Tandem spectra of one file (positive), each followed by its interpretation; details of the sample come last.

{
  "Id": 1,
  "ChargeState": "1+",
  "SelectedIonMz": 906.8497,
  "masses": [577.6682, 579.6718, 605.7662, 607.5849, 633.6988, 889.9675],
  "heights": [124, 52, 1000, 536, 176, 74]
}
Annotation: Best ion formula, uncertain: C57H112NO6+. Elutes at 29.4 min.

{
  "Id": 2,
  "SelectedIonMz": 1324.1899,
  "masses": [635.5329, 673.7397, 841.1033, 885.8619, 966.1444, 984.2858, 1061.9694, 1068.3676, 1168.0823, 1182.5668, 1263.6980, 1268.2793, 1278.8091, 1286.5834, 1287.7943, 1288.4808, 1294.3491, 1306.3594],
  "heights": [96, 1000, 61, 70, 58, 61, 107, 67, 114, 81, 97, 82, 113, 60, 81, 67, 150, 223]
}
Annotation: Best ion formula, uncertain: C90H156NaO4+. This ion alone may not settle the call. Elutes at 29.3 min.

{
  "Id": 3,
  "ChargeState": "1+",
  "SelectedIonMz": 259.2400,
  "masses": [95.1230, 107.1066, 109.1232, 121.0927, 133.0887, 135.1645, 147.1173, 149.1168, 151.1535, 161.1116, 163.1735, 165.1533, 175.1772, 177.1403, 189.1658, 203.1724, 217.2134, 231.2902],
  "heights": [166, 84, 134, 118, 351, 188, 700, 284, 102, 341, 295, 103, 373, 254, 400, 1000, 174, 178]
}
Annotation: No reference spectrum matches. Formula: undetermined. Elutes at 29.3 min.

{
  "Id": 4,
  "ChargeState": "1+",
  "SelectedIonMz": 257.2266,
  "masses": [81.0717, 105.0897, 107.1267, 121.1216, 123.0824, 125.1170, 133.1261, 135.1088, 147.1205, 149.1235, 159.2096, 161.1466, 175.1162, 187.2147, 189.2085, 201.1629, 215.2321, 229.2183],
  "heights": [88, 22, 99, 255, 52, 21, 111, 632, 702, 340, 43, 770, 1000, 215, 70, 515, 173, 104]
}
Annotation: Ion formula C19H29+; adduct and structure open. A better scan would help confirm this. Some main peaks are unassigned, so the spectrum may be mixed. Elutes at 29.3 min.

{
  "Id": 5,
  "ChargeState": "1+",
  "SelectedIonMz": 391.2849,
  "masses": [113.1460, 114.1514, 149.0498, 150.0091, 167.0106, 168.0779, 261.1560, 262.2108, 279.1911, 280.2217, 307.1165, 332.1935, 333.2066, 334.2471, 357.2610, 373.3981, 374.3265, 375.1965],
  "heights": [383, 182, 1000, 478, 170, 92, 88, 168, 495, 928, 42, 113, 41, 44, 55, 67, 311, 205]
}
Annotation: Best ion formula, uncertain: C24H39O4+. A better scan would help confirm this. Some main peaks are unassigned, so the spectrum may be mixed. Elutes at 30.3 min.

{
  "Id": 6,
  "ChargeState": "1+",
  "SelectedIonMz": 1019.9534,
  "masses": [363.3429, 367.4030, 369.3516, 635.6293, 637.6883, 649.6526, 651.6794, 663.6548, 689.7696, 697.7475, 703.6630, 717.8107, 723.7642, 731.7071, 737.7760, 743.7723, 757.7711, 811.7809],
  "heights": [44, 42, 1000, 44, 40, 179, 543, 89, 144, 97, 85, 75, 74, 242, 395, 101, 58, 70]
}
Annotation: Ion C72H123O2+, likely [M+H]+ of C72H122O2; structure open. A better scan would help confirm this. Estimated probability 0.71. Elutes at 29.3 min.
Candidates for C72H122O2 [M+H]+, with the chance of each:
- CC(C)CCCC(C)C1CCC2C3CC=C4CC(CCCCCCCCC=CCCCCCCCC(=O)OC5CCC6(C)C(=CCC7C6CCC6(C)C(C(C)CCCC(C)C)CCC76)C5)CCC4(C)C3CCC12C (0.25)
- other (0.75)
Peak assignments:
- m/z 369.3516 C27H45+
- m/z 637.6883 C43H89O2+
- m/z 651.6794 C47H87+
- m/z 731.7071 C52H91O+

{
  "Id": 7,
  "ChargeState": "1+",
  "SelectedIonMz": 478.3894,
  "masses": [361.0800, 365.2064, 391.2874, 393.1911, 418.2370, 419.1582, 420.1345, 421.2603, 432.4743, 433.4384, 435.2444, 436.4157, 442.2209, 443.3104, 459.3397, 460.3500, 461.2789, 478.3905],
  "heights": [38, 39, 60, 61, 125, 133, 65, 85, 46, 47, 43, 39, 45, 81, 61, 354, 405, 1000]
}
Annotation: Best ion formula, uncertain: C29H52NO4+. A better scan would help confirm this. Elutes at 30.7 min.

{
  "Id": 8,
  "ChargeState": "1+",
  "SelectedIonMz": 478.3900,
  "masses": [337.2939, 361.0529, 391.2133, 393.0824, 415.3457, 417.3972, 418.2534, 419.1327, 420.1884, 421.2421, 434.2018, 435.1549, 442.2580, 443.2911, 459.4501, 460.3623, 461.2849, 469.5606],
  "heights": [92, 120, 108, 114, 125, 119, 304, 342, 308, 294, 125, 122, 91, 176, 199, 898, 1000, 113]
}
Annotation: Best ion formula, uncertain: C29H52NO4+. A better scan would help confirm this. Elutes at 29.1 min.

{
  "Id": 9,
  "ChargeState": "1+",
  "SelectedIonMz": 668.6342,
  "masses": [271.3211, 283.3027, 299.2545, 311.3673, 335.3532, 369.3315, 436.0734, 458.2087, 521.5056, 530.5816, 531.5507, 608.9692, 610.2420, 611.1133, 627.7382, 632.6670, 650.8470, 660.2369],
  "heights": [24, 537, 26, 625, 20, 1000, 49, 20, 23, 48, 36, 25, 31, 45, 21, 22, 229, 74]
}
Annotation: Ion formula C45H82NO2+; adduct and structure open. A better scan would help confirm this. Some main peaks are unassigned, so the spectrum may be mixed. Elutes at 29.4 min.

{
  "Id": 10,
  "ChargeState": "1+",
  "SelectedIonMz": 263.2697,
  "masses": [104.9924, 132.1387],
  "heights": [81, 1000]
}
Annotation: Best ion formula, uncertain: C14H35N2O2+. Estimated probability 0.74. Elutes at 29.7 min.
Peak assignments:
- m/z 132.1387 C7H18NO+

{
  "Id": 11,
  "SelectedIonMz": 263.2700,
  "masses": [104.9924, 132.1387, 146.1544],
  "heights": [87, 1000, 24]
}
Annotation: Best ion formula, uncertain: C14H35N2O2+. Estimated probability 0.74. Elutes at 31.9 min.
Peak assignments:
- m/z 132.1387 C7H18NO+

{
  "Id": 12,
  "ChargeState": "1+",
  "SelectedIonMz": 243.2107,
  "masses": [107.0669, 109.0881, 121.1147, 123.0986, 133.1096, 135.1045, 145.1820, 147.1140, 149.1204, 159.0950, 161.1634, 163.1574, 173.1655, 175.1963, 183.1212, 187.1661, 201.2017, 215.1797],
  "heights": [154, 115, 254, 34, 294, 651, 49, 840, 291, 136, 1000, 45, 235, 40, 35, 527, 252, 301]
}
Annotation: Ion formula C18H27+; adduct and structure open. A better scan would help confirm this. Some main peaks are unassigned, so the spectrum may be mixed. Elutes at 29.3 min.

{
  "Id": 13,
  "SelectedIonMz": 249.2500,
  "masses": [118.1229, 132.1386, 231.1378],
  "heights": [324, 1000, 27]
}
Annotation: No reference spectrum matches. Formula: undetermined. Elutes at 29.1 min.

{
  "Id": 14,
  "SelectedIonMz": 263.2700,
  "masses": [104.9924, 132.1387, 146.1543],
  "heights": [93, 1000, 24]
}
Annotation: Best ion formula, uncertain: C14H35N2O2+. Estimated probability 0.74. Elutes at 30.7 min.
Peak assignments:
- m/z 132.1387 C7H18NO+

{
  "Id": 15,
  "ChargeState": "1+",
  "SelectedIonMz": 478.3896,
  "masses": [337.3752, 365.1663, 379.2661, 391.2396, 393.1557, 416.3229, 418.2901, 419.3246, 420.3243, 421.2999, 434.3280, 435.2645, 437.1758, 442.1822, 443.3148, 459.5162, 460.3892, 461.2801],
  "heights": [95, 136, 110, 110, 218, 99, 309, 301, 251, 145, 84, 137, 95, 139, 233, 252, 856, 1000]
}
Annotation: Best ion formula, uncertain: C29H52NO4+. A better scan would help confirm this. Elutes at 29.9 min.

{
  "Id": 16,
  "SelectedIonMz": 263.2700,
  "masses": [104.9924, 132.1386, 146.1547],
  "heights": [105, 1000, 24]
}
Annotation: Best ion formula, uncertain: C14H35N2O2+. Estimated probability 0.74. Elutes at 31.2 min.
Peak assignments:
- m/z 132.1386 C7H18NO+

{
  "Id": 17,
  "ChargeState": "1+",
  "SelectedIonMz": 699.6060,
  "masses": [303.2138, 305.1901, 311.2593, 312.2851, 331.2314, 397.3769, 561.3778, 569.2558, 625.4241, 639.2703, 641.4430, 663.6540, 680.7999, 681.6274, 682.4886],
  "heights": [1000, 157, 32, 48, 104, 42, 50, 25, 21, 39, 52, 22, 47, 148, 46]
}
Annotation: Ion formula C47H80NaO2+; adduct and structure open. A better scan would help confirm this. Elutes at 29.2 min.

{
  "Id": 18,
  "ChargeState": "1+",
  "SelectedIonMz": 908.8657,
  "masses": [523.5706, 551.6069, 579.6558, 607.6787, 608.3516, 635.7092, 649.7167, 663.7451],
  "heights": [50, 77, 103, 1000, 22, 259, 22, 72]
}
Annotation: Best ion formula, uncertain: C57H114NO6+. Elutes at 30.4 min.
Peak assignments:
- m/z 607.6787 C42H87O+
- m/z 635.7092 C44H91O+

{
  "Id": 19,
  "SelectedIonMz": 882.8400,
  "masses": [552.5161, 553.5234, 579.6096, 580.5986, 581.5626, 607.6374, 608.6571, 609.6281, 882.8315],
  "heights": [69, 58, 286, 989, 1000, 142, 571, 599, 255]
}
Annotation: Best ion formula, uncertain: C55H110NO6+. What was isolated is the M+2 isotope of that ion. Elutes at 29.5 min.

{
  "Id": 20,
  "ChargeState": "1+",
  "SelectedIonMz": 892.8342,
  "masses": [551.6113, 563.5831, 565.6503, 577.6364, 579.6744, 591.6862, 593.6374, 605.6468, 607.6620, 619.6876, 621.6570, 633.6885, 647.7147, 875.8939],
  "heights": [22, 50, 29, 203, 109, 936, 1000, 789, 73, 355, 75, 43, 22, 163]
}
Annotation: Ion formula C56H110NO6+; adduct and structure open. A better scan would help confirm this. Elutes at 29.2 min.

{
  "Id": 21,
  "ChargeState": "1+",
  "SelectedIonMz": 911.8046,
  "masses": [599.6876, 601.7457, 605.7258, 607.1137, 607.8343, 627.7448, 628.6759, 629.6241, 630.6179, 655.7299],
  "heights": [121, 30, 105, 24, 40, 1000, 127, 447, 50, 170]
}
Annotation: Ion formula C57H108NaO6+; adduct and structure open. A better scan would help confirm this. Elutes at 29.4 min.

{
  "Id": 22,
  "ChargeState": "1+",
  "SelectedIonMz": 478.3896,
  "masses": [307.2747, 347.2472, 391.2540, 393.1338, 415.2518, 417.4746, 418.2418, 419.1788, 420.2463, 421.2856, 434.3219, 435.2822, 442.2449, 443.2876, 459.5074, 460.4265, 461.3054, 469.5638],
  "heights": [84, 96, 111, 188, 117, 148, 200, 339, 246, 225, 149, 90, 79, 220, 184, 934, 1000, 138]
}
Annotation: Best ion formula, uncertain: C29H52NO4+. A better scan would help confirm this. Elutes at 31.4 min.

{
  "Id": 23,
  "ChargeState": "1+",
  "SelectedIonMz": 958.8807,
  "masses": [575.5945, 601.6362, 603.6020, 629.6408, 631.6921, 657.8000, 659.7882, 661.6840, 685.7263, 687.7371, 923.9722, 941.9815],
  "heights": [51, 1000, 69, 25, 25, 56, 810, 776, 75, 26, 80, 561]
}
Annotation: Ion formula C61H116NO6+; adduct and structure open. A better scan would help confirm this. Elutes at 29.5 min.

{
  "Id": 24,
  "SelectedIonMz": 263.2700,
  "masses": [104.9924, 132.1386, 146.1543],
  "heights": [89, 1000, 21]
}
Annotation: Best ion formula, uncertain: C14H35N2O2+. Estimated probability 0.74. Elutes at 30.2 min.
Peak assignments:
- m/z 132.1386 C7H18NO+

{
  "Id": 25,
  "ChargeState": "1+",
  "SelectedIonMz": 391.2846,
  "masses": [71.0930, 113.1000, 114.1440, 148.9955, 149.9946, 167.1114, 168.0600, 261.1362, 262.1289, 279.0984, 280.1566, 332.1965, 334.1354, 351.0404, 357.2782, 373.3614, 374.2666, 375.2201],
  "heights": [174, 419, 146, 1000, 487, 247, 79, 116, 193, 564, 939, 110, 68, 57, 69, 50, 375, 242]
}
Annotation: Best ion formula, uncertain: C24H39O4+. Some main peaks are unassigned, so the spectrum may be mixed. Elutes at 30.9 min.

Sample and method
Mass spectrometer: LTQ Velos ETD
Sample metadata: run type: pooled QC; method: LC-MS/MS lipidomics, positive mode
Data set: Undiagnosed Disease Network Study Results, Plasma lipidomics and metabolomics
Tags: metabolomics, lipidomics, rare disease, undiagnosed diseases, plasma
